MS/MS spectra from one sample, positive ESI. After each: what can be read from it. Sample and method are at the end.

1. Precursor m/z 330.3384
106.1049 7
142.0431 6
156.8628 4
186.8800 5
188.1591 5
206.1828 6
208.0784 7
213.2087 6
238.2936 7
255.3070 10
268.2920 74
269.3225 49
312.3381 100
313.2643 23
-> The ion is C20H44NO2+. Much of the strong signal is not assigned to this ion. It comes off at 683 s.

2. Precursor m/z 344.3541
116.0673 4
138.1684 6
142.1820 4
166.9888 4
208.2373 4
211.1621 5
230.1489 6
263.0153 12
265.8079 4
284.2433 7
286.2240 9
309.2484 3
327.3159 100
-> The ion is C21H46NO2+. It comes off at 650 s.

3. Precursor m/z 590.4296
121.0655 29 C8H9O+
128.9546 8
133.0866 100
147.0810 12 C10H11O+
150.8966 5
165.0921 25 C10H13O2+
177.1130 24
191.1649 6 C10H23O3+
209.1180 14 C12H17O3+
247.2073 53 C17H27O+
263.0508 7
290.2227 6
291.2333 55 C19H31O2+
294.2344 6
297.7196 7
411.0027 8
413.3999 6 C26H53O3+
466.9468 6
-> [M+NH4]+ of C31H56O9; a weak lead is CCCCCCCCCc1ccc(OCCOCCOCCOCCOCCOCCOCCOCCO)cc1 or something close to it. It comes off at 673 s.
Ranked candidates for C31H56O9 [M+NH4]+: 0.34 CCCCCCCCCc1ccc(OCCOCCOCCOCCOCCOCCOCCOCCO)cc1; 0.04 CCC(C)CCC(CC)c1ccc(OCCOCCOCCOCCOCCOCCOCCOCCO)cc1; 0.04 CCCCCCC(C)(C)c1ccc(OCCOCCOCCOCCOCCOCCOCCOCCO)cc1; 0.03 CCCCC(CCCC)c1ccc(OCCOCCOCCOCCOCCOCCOCCOCCO)cc1; 0.55 not listed

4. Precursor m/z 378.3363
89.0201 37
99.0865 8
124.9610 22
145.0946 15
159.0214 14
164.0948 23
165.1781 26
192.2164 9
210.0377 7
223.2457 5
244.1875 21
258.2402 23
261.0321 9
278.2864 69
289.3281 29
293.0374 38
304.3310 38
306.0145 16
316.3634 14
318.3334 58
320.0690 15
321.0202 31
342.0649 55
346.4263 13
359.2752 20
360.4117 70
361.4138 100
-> The ion is C22H45NNaO2+. Another ion of the same compound would help confirm this. Much of the strong signal is not assigned to this ion. It comes off at 682 s.

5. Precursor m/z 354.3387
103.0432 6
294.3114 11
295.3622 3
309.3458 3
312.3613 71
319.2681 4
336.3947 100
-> The ion is C22H44NO2+. This scan alone may not settle the call. Much of the strong signal is not assigned to this ion. It comes off at 667 s.

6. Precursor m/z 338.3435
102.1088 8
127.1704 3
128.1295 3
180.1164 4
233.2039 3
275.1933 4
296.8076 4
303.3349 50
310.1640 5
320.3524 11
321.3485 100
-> Best ion formula, uncertain: C22H44NO+. This scan alone may not settle the call. Much of the strong signal is not assigned to this ion. It comes off at 655 s.

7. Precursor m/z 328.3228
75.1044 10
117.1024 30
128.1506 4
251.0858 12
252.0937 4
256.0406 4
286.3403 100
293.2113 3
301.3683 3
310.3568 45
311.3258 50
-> Best ion formula, uncertain: C20H42NO2+. Much of the strong signal is not assigned to this ion. It comes off at 648 s.

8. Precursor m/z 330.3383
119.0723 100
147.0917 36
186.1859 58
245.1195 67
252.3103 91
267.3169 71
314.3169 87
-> The ion is C20H44NO2+. Much of the strong signal is not assigned to this ion. It comes off at 663 s.

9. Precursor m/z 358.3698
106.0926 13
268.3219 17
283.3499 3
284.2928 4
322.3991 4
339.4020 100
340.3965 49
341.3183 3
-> Best ion formula, uncertain: C22H48NO2+. It comes off at 655 s.

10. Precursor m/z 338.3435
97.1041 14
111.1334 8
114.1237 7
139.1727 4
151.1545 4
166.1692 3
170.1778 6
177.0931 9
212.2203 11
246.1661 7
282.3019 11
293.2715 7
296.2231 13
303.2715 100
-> Best ion formula, uncertain: C22H44NO+. This scan alone may not settle the call. Much of the strong signal is not assigned to this ion. It comes off at 676 s.

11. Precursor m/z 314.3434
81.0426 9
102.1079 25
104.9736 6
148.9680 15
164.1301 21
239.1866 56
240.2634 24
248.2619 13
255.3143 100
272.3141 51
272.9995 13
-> Best ion formula, uncertain: C20H44NO+. This scan alone may not settle the call. Much of the strong signal is not assigned to this ion. It comes off at 651 s.

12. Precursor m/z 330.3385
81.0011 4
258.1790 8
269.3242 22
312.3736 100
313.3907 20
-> Best ion formula, uncertain: C20H44NO2+. Much of the strong signal is not assigned to this ion. It comes off at 673 s.

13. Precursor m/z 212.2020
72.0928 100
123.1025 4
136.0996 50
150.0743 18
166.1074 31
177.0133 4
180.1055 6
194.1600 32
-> Best ion formula, uncertain: C13H26NO+. Much of the strong signal is not assigned to this ion. It comes off at 648 s.

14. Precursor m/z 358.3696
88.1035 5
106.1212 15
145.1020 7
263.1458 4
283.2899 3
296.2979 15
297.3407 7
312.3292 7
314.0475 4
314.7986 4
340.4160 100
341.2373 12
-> The ion is C22H48NO2+. It comes off at 675 s.

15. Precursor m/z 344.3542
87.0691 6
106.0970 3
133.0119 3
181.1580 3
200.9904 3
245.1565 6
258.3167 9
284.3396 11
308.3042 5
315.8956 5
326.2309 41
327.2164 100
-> Best ion formula, uncertain: C21H46NO2+. Much of the strong signal is not assigned to this ion. It comes off at 670 s.

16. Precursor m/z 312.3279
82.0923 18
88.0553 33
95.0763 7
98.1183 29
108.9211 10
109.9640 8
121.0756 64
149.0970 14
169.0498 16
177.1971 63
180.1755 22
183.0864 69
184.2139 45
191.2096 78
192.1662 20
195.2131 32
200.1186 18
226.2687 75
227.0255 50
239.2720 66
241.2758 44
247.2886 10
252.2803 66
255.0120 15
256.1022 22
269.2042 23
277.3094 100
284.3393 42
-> The ion is C20H42NO+. This scan alone may not settle the call. Much of the strong signal is not assigned to this ion. It comes off at 656 s.

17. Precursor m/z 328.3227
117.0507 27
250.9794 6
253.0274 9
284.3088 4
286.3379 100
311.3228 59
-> Best ion formula, uncertain: C20H42NO2+. Much of the strong signal is not assigned to this ion. It comes off at 658 s.

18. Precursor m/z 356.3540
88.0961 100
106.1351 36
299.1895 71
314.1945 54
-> The ion is C22H46NO2+. Much of the strong signal is not assigned to this ion. It comes off at 662 s.

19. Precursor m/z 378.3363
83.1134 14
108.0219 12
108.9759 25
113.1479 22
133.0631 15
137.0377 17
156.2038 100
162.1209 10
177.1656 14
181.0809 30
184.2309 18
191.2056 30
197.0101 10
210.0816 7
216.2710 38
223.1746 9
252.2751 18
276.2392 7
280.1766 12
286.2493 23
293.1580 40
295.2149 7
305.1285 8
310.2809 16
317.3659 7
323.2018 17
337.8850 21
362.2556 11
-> The ion is C22H45NNaO2+. Another ion of the same compound would help confirm this. Much of the strong signal is not assigned to this ion. It comes off at 671 s.

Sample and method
Organism or sample type: Homo sapiens
Mass spectrometer: LTQ Orbitrap Velos
Run details: material: cells; strain: HEK293T; treatment: viral protein NSP6 plasmid; time: 48 h
Dataset: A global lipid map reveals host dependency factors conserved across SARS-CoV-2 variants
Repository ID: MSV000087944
